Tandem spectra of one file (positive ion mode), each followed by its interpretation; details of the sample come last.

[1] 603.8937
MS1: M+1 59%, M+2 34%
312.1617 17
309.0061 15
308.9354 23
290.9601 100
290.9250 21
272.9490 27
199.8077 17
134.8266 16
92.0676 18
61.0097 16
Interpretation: Reads as inorganic or metal-containing ion. Elutes at 1393 s. Collision energy 35.

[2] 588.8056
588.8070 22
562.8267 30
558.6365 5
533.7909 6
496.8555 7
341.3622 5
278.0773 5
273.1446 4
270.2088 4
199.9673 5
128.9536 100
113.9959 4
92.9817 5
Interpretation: Reads as inorganic or metal-containing ion. Elutes at 1415 s. Collision energy 35.

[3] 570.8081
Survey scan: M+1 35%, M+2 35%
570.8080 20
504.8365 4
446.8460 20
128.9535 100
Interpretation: Reads as inorganic or metal-containing ion. Elutes at 1419 s. Collision energy 35.

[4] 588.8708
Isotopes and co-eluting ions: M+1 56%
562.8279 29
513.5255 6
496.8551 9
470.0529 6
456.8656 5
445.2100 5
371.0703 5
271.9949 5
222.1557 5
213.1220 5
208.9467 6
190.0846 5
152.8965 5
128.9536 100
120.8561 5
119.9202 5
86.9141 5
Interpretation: Reads as inorganic or metal-containing ion. Elutes at 1423 s. Collision energy 35.

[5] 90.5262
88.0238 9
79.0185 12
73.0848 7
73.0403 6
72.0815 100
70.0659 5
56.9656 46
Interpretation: Unassigned. The spectrum may be mixed. Elutes at 1430 s. Collision energy 35.

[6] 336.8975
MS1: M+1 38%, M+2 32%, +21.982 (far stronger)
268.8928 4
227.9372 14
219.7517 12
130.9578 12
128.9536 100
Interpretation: Reads as inorganic or metal-containing ion. Elutes at 1432 s. Collision energy 35.

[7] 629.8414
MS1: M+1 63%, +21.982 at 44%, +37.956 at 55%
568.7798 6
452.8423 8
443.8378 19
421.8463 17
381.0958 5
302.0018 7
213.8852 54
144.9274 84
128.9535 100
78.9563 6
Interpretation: Reads as inorganic or metal-containing ion. Elutes at 1471 s. Collision energy 35.

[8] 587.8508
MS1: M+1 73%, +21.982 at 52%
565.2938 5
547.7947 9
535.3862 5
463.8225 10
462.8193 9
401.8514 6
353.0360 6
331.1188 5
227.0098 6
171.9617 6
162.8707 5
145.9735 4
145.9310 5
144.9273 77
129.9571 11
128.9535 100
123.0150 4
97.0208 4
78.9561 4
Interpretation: Reads as inorganic or metal-containing ion. Elutes at 1476 s. Collision energy 35.

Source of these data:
Mass spectrometer: Q Exactive
Setting: Puget Sound seawater, 8 m depth, summer
Method: HILIC positive mode DDA
Time: 48 hours
Treatment: 13C7,15N-labelled homarine
Material: marine particulate matter on filter
Latitude and longitude as deposited: 48.15 N, 123.01 W
Dose: 90 nM
Data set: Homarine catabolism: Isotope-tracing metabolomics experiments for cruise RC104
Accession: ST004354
